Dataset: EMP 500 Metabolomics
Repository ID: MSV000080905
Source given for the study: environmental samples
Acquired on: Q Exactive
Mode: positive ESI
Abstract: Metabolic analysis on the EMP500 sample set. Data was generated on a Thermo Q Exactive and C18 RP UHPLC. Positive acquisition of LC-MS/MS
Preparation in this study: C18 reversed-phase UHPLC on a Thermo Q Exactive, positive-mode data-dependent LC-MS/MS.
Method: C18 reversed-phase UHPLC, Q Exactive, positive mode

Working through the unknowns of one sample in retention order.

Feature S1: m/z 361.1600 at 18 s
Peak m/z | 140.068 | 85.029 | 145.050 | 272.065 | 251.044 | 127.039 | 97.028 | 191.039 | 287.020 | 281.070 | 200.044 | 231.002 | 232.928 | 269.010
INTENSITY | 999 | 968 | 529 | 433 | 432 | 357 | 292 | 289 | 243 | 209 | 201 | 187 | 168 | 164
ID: Composition C15H25N2O8+; not identified further. Confidence 0.91.
Peak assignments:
- m/z 85.029 C4H5O2+
- m/z 97.028 C5H5O2+
- m/z 127.039 C6H7O3+
- m/z 145.050 C6H9O4+
- m/z 200.044 C7H8N2O5+•
- m/z 231.002 C7H5NO8+•
- m/z 272.065 C10H12N2O7+•

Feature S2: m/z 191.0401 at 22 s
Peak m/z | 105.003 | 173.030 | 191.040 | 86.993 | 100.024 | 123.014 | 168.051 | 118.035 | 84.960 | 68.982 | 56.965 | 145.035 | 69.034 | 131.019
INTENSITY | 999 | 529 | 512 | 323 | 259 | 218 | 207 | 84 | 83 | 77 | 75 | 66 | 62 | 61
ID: Mass differences fit H2O to 173.030.

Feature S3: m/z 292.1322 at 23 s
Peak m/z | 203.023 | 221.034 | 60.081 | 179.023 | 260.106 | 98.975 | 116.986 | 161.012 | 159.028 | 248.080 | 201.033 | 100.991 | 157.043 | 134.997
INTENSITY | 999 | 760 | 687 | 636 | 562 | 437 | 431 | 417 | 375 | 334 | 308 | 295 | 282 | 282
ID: Mass differences fit CH4O to 260.106. Low-mass fragments fit 60.081 C3H10N+.

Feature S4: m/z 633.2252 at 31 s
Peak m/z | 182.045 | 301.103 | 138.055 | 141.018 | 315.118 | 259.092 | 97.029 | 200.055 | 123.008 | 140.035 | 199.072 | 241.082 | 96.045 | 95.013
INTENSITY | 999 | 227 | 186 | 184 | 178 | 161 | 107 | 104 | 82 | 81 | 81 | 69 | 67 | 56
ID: Low-mass fragments fit 140.035 C6H6NO3+, 95.013 C5H3O2+. Formula candidates: C25H37N4O15+, score 0.08.

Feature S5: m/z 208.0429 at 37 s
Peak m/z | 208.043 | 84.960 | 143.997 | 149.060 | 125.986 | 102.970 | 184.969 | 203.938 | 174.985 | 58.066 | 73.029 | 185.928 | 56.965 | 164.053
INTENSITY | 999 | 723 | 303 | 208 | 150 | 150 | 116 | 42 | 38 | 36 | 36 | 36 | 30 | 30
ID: Reads as inorganic or metal-containing ion. Confidence 0.80.

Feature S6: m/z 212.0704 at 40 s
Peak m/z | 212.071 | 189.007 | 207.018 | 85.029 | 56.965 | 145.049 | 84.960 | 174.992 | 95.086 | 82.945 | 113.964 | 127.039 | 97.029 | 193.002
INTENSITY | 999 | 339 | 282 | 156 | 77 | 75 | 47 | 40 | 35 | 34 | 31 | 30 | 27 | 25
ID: Tentative composition C13H10NO2+. Another ion of the same compound would help confirm this.

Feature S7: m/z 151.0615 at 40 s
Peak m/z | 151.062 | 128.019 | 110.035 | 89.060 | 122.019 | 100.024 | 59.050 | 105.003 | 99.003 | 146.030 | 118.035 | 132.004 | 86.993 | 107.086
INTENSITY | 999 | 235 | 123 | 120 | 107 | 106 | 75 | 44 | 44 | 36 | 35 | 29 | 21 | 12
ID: Tentative composition C5H12NO2S+. The selected precursor is its M+1 isotope peak.

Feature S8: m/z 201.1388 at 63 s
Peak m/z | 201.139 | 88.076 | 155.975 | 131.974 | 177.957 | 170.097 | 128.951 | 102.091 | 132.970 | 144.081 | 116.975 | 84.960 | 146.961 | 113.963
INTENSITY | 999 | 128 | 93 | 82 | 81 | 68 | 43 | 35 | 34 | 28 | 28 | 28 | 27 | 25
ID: Mass differences fit CH5N to 170.097. Low-mass fragments fit 170.097 C12H12N+, 144.081 C10H10N+.

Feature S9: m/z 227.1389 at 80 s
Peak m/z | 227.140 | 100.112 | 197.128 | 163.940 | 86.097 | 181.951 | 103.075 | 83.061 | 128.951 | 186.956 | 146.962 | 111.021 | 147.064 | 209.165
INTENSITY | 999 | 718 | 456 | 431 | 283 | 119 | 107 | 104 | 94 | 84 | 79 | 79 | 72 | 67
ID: Tentative composition C11H19N2O3+. Confidence 0.79.
Peak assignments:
- m/z 83.061 C4H7N2+
- m/z 86.097 C5H12N+
- m/z 100.112 C6H14N+
- m/z 103.075 C5H11O2+
- m/z 197.128 C10H17N2O2+
- m/z 227.140 precursor

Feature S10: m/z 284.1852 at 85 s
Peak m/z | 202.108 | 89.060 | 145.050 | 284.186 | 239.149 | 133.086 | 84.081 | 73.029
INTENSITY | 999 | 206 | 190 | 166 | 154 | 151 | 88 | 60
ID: Tentative composition C15H26NO4+. Another ion of the same compound would help confirm this. Confidence 0.77.
Peak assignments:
- m/z 73.029 C3H5O2+
- m/z 84.081 C5H10N+
- m/z 145.050 C6H9O4+
- m/z 202.108 C9H16NO4+
- m/z 284.186 precursor

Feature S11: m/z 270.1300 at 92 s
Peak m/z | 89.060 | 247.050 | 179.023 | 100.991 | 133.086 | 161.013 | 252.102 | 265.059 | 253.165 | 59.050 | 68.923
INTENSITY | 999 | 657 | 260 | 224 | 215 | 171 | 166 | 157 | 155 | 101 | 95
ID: Low-mass fragments fit 133.086 C6H13O3+, 89.060 C4H9O2+, 59.050 C3H7O+. Often a marker: 133.086 (polyethylene glycol unit), 89.060 (polyethylene glycol unit); isomers are possible.

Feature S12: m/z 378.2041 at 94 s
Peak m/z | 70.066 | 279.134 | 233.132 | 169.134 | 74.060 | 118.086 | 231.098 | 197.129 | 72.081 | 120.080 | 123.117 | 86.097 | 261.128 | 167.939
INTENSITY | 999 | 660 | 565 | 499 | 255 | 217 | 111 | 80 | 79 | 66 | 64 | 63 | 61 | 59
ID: Tentative composition C19H28N3O5+. This scan alone may not settle the call. Confidence 0.68.
Peak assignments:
- m/z 70.066 C4H8N+
- m/z 72.081 C4H10N+
- m/z 74.060 C3H8NO+
- m/z 86.097 C5H12N+
- m/z 118.086 C5H12NO2+
- m/z 120.080 C8H10N+
- m/z 123.117 C9H15+
- m/z 169.134 C9H17N2O+
- m/z 197.129 C10H17N2O2+
- m/z 231.098 C9H15N2O5+
- m/z 233.132 C18H17+
- m/z 279.134 C14H19N2O4+
Chance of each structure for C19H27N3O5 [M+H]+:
- Val-Tyr-Pro, CC(C)C(N)C(=O)NC(Cc1ccc(O)cc1)C(=O)N1CCCC1C(=O)O (0.17)
- Tyr-Val-Pro, CC(C)C(NC(=O)C(N)Cc1ccc(O)cc1)C(=O)N1CCCC1C(=O)O (0.12)
- none of these (0.71)

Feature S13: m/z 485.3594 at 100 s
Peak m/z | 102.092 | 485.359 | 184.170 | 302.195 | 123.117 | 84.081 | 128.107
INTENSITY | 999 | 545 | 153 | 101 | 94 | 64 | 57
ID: Likely CC1(C)CC(OC(=O)CCC(=O)OC2CC(C)(C)N(CCO)C(C)(C)C2)CC(C)(C)N1CCO (C26H48N2O6, [M+H]+). Class: Piperidines. Confidence 0.72.
Peak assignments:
- m/z 84.081 C5H10N+ tetrahydropyridinium (piperidine type)
- m/z 102.092 C5H12NO+
- m/z 123.117 C9H15+
- m/z 128.107 C7H14NO+
- m/z 184.170 C11H22NO+
- m/z 302.195 C15H28NO5+
- m/z 485.359 precursor
Chance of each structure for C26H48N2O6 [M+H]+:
- CC1(C)CC(OC(=O)CCC(=O)OC2CC(C)(C)N(CCO)C(C)(C)C2)CC(C)(C)N1CCO (0.72)
- CCON1C(C)(C)CC(OC(=O)CCC(=O)OC2CC(C)(C)N(OCC)C(C)(C)C2)CC1(C)C (0.04)
- none of these (0.24)

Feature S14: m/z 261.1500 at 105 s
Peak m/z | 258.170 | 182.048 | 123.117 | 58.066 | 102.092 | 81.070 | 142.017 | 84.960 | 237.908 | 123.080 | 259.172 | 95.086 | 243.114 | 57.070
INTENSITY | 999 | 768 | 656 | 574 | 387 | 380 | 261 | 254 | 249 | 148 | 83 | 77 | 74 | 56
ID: Low-mass fragments fit 123.117 C9H15+, 95.086 C7H11+, 81.070 C6H9+, 58.066 C3H8N+, 57.070 C4H9+.

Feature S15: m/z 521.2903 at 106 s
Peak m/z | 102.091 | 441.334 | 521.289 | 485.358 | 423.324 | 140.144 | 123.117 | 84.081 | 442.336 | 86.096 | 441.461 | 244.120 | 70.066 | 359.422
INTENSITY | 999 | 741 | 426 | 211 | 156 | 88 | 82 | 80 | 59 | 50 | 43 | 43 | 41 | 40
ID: Mass differences fit SO3 to 441.334. Low-mass fragments fit 140.144 C9H18N+, 123.117 C9H15+, 84.081 C5H10N+.

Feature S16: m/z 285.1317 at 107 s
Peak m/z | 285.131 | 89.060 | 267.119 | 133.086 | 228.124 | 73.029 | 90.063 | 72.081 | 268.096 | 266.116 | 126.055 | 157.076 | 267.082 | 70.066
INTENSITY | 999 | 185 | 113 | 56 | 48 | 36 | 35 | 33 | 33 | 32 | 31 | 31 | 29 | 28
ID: Low-mass fragments fit 157.076 C10H9N2+, 89.060 C4H9O2+, 73.029 C3H5O2+, 72.081 C4H10N+, 70.066 C4H8N+. Often a marker: 89.060 (polyethylene glycol unit), 70.066 (proline immonium); isomers are possible.

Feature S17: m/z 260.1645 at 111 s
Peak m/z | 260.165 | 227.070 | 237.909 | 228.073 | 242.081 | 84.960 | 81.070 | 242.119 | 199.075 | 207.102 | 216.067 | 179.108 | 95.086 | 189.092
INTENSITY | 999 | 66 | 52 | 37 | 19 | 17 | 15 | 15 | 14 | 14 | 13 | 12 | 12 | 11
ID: Tentative composition C16H22NO2+.

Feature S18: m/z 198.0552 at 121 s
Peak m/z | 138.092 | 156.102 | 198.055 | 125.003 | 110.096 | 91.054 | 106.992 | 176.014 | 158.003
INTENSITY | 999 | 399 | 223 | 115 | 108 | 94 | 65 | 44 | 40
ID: Not annotated.

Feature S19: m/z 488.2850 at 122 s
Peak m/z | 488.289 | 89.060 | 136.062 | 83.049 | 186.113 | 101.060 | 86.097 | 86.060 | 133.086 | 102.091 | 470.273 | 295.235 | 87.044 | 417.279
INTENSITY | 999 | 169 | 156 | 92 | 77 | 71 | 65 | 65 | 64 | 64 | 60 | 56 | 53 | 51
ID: Tentative composition C25H38N5O5+. This scan alone may not settle the call. Confidence 0.63.
Peak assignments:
- m/z 83.049 C5H7O+
- m/z 86.060 C4H8NO+
- m/z 86.097 C5H12N+
- m/z 87.044 C4H7O2+
- m/z 101.060 C5H9O2+
- m/z 102.091 C5H12NO+
- m/z 136.062 C5H6N5+
- m/z 186.113 C9H16NO3+
- m/z 295.235 C12H31N4O4+
- m/z 488.289 precursor

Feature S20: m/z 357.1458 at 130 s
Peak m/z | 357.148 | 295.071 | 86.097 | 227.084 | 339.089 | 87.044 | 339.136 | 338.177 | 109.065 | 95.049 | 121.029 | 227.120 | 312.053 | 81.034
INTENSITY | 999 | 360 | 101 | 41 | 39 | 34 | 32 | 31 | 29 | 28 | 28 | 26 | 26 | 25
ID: Low-mass fragments fit 109.065 C7H9O+, 87.044 C4H7O2+, 86.097 C5H12N+, 81.034 C5H5O+. Often a marker: 86.097 (leucine or isoleucine immonium); isomers are possible. Formula candidates: C14H26N2NaO5S+, score 0.08.

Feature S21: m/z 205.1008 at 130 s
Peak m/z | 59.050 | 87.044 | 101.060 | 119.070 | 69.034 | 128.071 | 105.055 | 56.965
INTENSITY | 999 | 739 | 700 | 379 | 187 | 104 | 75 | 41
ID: Tentative composition C8H17N2O2S+. This spectrum alone may not be enough to confirm it. Confidence 0.82.
Peak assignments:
- m/z 59.050 C3H7O+
- m/z 69.034 C4H5O+
- m/z 87.044 C4H7O2+
- m/z 101.060 C5H9O2+
- m/z 128.071 C6H10NO2+

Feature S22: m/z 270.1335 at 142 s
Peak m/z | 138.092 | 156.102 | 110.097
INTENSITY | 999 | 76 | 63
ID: Mass differences fit C5H8O4 to 138.092. Formula candidates: C13H20NO5+, score 0.77. Top candidate: [M+H]+ of C13H19NO5. Under C13H20NO5+: peaks explained: 156.102 C8H14NO2+, 138.092 C8H12NO+, 110.097 C7H12N+.

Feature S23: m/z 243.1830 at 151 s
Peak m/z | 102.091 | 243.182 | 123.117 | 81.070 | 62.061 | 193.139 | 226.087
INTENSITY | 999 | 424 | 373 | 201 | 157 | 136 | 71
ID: Low-mass fragments fit 123.117 C9H15+, 81.070 C6H9+, 62.061 C2H8NO+.

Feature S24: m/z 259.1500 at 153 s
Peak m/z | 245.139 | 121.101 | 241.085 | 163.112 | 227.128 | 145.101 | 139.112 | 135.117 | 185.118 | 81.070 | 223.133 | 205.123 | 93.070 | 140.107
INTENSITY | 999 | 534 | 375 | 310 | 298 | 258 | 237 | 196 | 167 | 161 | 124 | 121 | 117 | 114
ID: Low-mass fragments fit 145.101 C11H13+, 135.117 C10H15+, 121.101 C9H13+, 93.070 C7H9+, 81.070 C6H9+.

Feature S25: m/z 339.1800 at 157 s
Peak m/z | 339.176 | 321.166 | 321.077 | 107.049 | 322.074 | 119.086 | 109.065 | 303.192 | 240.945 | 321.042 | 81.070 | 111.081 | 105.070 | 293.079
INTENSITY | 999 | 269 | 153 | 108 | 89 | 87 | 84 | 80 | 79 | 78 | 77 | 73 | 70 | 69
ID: Low-mass fragments fit 119.086 C9H11+, 111.081 C7H11O+, 107.049 C7H7O+, 105.070 C8H9+, 81.070 C6H9+.

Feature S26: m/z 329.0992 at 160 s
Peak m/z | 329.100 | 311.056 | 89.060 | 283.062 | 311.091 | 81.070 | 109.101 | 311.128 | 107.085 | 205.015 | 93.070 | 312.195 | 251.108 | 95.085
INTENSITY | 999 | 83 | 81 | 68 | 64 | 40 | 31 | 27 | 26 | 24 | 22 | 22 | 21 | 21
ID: Ion C13H22KO7+, likely [M+K]+ of C13H22O7; structure open. Class: Carboxylic acids and derivatives. Another ion of the same compound would help confirm this. Confidence 0.87.
Peak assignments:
- m/z 81.070 C6H9+
- m/z 89.060 C4H9O2+
- m/z 93.070 C7H9+
- m/z 95.085 C7H11+
- m/z 107.085 C8H11+
- m/z 109.101 C8H13+
- m/z 311.091 C13H20KO6+
- m/z 329.100 precursor

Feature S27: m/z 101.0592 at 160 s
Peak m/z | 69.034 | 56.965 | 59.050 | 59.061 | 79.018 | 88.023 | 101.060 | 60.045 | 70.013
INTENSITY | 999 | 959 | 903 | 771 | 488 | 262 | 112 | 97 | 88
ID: Composition C5H9O2+; not identified further. This scan alone may not settle the call. Much of the strong signal is not assigned to this ion.

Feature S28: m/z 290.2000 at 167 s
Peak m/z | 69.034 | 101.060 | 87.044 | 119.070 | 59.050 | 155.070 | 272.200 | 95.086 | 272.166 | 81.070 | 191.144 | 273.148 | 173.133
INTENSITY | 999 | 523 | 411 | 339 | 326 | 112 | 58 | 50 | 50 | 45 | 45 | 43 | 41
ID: Low-mass fragments fit 95.086 C7H11+, 87.044 C4H7O2+, 69.034 C4H5O+, 59.050 C3H7O+.

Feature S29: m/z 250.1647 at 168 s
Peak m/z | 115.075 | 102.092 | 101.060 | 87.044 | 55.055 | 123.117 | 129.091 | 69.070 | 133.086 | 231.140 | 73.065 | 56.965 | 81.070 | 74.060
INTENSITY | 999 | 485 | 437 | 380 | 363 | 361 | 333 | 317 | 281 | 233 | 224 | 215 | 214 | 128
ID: Tentative composition C11H24NO5+. Confidence 0.58.
Peak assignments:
- m/z 55.055 C4H7+
- m/z 69.070 C5H9+
- m/z 73.065 C4H9O+
- m/z 74.060 C3H8NO+
- m/z 81.070 C6H9+
- m/z 87.044 C4H7O2+
- m/z 101.060 C5H9O2+
- m/z 102.092 C5H12NO+
- m/z 115.075 C6H11O2+
- m/z 123.117 C9H15+
- m/z 129.091 C7H13O2+
- m/z 133.086 C6H13O3+
